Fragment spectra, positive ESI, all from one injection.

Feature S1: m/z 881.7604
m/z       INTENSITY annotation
599.5054  100
625.5214  77        C39H70NaO4+
597.5185  42
627.5427  16
601.5410  16
577.5010  12        C38H66NaO2+
603.5522  9         C41H72NaO+
573.4954  5
-> C55H102NaO6+; most likely C55H102O6 as [M+Na]+. No structure assigned. Likely class: Glycerolipids. This scan alone may not settle the call. RT 28.4 min.

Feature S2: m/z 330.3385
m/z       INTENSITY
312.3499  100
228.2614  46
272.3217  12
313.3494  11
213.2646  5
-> Tentative composition C20H44NO2+. Much of the strong signal is not assigned to this ion. RT 28.4 min.

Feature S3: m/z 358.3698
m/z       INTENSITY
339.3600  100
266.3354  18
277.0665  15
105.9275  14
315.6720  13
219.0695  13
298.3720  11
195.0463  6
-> Tentative composition C22H48NO2+. RT 28.5 min.

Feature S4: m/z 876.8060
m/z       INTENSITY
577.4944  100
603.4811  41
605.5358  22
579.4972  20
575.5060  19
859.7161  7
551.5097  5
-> Ion formula C55H106NO6+; adduct and structure open. This scan alone may not settle the call. Much of the strong signal is not assigned to this ion. RT 28.5 min.

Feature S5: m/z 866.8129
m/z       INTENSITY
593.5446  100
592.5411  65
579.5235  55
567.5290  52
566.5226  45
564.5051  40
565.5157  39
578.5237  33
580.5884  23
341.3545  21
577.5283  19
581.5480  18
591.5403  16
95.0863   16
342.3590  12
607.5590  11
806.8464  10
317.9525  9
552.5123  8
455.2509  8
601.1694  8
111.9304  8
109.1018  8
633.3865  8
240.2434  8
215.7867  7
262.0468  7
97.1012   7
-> Ion formula C54H106NO6+; adduct and structure open. The selected precursor is its M+2 isotope peak. RT 28.5 min.

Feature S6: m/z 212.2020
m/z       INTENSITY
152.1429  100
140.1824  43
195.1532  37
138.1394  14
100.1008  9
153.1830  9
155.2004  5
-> Tentative composition C13H26NO+. RT 28.6 min.

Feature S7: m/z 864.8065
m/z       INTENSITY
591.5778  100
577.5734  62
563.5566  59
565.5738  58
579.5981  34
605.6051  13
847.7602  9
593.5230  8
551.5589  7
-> Tentative composition C54H106NO6+. This scan alone may not settle the call. RT 28.6 min.

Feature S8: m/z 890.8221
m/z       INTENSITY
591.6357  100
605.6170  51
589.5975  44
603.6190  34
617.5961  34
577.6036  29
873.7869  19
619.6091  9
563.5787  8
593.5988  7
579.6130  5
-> Tentative composition C56H108NO6+. RT 28.6 min.

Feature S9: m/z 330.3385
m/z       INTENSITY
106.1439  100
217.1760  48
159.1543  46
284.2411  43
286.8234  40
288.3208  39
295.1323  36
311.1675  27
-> Tentative composition C20H44NO2+. Much of the strong signal is not assigned to this ion. RT 28.6 min.

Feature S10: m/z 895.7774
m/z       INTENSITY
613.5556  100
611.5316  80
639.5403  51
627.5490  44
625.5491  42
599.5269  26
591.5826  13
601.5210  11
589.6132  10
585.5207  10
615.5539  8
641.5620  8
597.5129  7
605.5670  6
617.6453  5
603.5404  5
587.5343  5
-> Ion formula C56H104NaO6+; adduct and structure open. This scan alone may not settle the call. RT 28.6 min.

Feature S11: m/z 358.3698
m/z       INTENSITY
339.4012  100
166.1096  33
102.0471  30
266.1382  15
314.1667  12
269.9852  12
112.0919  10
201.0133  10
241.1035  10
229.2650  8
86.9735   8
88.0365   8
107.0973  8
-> Tentative composition C22H48NO2+. RT 28.7 min.

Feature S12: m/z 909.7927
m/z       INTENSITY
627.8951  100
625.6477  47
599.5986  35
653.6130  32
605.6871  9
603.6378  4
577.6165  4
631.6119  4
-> Ion formula C57H106NaO6+; adduct and structure open. This scan alone may not settle the call. RT 28.7 min.

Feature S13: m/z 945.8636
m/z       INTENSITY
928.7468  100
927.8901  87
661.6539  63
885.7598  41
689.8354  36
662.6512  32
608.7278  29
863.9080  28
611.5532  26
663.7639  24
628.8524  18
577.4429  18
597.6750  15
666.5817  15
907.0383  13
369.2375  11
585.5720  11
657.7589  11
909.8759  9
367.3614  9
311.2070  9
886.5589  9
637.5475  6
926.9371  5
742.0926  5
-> Tentative composition C59H113N2O6+. This ion alone may not settle the call. RT 28.7 min.

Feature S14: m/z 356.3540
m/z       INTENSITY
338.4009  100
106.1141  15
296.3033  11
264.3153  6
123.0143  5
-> Ion formula C22H46NO2+; adduct and structure open. Much of the strong signal is not assigned to this ion. RT 28.7 min.

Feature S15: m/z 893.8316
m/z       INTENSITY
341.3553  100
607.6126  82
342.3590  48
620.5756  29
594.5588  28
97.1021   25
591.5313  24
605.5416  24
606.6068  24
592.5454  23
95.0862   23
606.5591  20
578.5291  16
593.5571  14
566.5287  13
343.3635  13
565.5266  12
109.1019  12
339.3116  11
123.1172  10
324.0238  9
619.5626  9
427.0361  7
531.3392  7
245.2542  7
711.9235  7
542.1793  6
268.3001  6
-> Ion formula C55H109N2O6+; adduct and structure open. This ion alone may not settle the call. RT 28.8 min.

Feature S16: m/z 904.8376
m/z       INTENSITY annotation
605.6133  100
603.5762  68        C40H75O3+
887.9068  16
577.5623  16
631.6927  14
607.6660  5
633.6868  5
-> Tentative composition C57H110NO6+. This scan alone may not settle the call. RT 28.8 min.

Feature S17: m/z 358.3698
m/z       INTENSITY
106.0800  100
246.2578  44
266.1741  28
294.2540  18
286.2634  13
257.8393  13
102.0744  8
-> Tentative composition C22H48NO2+. RT 28.8 min.

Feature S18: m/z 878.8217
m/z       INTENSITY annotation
577.5446  100
605.5545  83        C39H73O4+
579.5574  74
607.5708  10        C39H75O4+
861.7843  6
551.5560  4
-> Tentative composition C55H108NO6+. RT 28.8 min.

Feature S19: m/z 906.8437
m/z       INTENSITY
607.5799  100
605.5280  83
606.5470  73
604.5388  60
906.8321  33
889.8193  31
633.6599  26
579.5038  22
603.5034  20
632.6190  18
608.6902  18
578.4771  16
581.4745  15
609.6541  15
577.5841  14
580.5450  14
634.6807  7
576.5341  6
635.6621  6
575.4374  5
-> Tentative composition C57H110NO6+. The selected precursor is its M+2 isotope peak. RT 28.8 min.

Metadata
Organism: Homo sapiens
Instrument: LTQ Orbitrap Velos
Study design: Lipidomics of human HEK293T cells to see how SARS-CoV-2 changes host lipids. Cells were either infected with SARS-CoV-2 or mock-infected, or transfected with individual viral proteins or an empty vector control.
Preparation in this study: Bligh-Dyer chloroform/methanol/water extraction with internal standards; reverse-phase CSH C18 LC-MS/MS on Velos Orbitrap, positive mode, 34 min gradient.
Run details: strain: HEK293T; treatment: viral protein NSP13 plasmid; material: cells; time: 48 h
Study: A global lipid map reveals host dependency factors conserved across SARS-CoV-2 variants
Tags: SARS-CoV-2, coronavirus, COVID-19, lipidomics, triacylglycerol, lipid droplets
